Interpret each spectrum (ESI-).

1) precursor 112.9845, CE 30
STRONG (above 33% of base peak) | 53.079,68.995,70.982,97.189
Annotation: Precursor loses CO2 to 68.995. [M-H]- of C2HF3O2, probably Trifluoroacetic acid, O=C(O)C(F)(F)F. Some main peaks are unassigned, so the spectrum may be mixed. Elutes at 10.9 min.

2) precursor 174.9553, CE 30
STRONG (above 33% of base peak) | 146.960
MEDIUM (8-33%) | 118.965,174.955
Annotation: Reads as inorganic or metal-containing ion. A better scan would help confirm this. Elutes at 10.4 min.

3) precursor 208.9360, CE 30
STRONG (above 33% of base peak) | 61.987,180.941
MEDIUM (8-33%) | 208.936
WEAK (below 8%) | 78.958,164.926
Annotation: Reads as inorganic or metal-containing ion. Elutes at 10.4 min.

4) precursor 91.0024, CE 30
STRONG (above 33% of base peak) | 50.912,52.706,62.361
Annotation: Reads as inorganic or metal-containing ion. A better scan would help confirm this. Elutes at 11.6 min.

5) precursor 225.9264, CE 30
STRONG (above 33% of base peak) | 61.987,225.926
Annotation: Reads as inorganic or metal-containing ion. A better scan would help confirm this. Elutes at 10.4 min.

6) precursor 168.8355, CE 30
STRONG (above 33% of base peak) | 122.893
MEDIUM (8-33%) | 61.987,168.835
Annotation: Reads as inorganic or metal-containing ion. The spectrum may be mixed. Elutes at 10.5 min.

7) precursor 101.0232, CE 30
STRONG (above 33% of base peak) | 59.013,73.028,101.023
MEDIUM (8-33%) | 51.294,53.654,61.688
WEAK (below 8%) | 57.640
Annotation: Precursor loses CO to 73.028, C2H2O to 59.013. The ion is C4H5O3-. Elutes at 11.4 min.

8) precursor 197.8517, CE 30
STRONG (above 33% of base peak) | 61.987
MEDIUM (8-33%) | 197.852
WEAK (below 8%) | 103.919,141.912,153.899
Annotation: Reads as inorganic or metal-containing ion. Elutes at 10.7 min.

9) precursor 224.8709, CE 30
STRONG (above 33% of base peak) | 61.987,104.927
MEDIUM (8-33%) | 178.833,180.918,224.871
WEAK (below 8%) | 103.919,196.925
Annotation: Reads as inorganic or metal-containing ion. The spectrum may be mixed. Elutes at 11.2 min.

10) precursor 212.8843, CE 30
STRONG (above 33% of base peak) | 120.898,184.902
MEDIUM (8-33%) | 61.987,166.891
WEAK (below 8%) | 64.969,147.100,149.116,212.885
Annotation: Reads as inorganic or metal-containing ion. Elutes at 11.6 min.

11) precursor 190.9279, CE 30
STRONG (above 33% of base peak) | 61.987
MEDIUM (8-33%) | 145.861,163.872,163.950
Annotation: Reads as inorganic or metal-containing ion. The spectrum may be mixed. Elutes at 10.7 min.

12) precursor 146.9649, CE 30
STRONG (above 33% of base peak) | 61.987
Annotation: Reads as inorganic or metal-containing ion. A better scan would help confirm this. Elutes at 10.4 min.

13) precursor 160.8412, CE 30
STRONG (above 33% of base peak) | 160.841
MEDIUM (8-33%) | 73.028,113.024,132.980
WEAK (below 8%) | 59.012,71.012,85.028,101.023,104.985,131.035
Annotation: Reads as inorganic or metal-containing ion. A better scan would help confirm this. Elutes at 10.5 min.

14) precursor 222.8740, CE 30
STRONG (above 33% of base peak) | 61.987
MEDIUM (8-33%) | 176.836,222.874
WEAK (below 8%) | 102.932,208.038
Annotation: Reads as inorganic or metal-containing ion. Elutes at 11.2 min.

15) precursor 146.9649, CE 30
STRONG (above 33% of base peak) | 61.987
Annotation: Reads as inorganic or metal-containing ion. A better scan would help confirm this. Elutes at 10.5 min.

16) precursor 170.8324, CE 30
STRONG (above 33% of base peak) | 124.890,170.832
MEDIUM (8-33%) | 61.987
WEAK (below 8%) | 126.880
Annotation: Reads as inorganic or metal-containing ion. A better scan would help confirm this. Elutes at 10.7 min.

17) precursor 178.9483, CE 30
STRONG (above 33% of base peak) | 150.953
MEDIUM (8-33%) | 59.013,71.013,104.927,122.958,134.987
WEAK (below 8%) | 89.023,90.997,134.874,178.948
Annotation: Reads as inorganic or metal-containing ion. Elutes at 10.4 min.

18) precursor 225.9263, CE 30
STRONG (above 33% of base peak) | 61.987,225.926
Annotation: Reads as inorganic or metal-containing ion. A better scan would help confirm this. Elutes at 10.4 min.

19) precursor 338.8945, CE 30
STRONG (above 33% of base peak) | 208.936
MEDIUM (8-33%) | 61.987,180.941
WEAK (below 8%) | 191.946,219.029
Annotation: Reads as inorganic or metal-containing ion. Elutes at 10.4 min.

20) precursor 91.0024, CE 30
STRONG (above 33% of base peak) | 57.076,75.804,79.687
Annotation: Reads as inorganic or metal-containing ion. A better scan would help confirm this. Elutes at 11.4 min.

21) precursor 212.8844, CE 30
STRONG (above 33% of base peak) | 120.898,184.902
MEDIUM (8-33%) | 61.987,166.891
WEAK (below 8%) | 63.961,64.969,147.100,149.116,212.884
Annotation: Reads as inorganic or metal-containing ion. Elutes at 11.1 min.

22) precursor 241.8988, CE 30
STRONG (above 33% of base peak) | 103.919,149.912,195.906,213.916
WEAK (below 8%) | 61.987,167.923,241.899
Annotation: Reads as inorganic or metal-containing ion. Elutes at 11.6 min.

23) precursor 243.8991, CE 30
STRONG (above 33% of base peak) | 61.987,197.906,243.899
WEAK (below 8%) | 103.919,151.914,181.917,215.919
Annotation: Reads as inorganic or metal-containing ion. A better scan would help confirm this. Elutes at 10.8 min.

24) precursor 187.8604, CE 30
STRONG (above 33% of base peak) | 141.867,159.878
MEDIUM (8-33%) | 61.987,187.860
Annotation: Reads as inorganic or metal-containing ion. Elutes at 10.7 min.

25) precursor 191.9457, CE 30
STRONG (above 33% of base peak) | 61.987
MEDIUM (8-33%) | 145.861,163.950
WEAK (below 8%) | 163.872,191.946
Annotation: Reads as inorganic or metal-containing ion. Elutes at 10.4 min.

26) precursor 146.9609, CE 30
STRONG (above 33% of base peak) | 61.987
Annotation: Reads as inorganic or metal-containing ion. A better scan would help confirm this. The spectrum may be mixed. Elutes at 10.4 min.

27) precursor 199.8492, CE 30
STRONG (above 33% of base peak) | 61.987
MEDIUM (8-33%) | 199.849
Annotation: Reads as inorganic or metal-containing ion. A better scan would help confirm this. Elutes at 11.1 min.

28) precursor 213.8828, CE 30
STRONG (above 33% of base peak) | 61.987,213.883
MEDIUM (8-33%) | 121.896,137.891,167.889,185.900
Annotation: Reads as inorganic or metal-containing ion. Elutes at 10.5 min.

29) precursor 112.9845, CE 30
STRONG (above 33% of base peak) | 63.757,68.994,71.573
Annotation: Precursor loses CO2 to 68.994. Best ion formula, uncertain: C2F3O2-. A better scan would help confirm this. Some main peaks are unassigned, so the spectrum may be mixed. Elutes at 10.5 min.

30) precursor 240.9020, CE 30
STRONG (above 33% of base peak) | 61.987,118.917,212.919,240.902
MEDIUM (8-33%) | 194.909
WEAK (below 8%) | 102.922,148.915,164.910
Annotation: Reads as inorganic or metal-containing ion. Elutes at 10.7 min.

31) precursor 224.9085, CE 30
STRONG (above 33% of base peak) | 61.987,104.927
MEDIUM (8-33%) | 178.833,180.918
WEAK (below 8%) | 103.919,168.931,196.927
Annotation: Reads as inorganic or metal-containing ion. The spectrum may be mixed. Elutes at 11.3 min.

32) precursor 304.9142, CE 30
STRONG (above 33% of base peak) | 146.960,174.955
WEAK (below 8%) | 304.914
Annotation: Reads as inorganic or metal-containing ion. A better scan would help confirm this. Elutes at 10.4 min.

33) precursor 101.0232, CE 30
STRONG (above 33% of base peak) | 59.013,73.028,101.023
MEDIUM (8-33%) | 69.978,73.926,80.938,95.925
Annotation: Precursor loses CO to 73.028, C2H2O to 59.013. Best ion formula, uncertain: C4H5O3-. A better scan would help confirm this. Elutes at 11.1 min.

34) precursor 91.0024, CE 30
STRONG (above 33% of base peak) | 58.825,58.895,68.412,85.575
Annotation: Reads as inorganic or metal-containing ion. A better scan would help confirm this. Elutes at 11.5 min.

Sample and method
Organism or sample type: Arabidopsis thaliana
Acquired on: Thermo Q Exactive HF hybrid Orbitrap
Sample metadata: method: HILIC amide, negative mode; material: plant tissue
Dataset: Arabidopsis Nit1 knockout metabolomics
Repository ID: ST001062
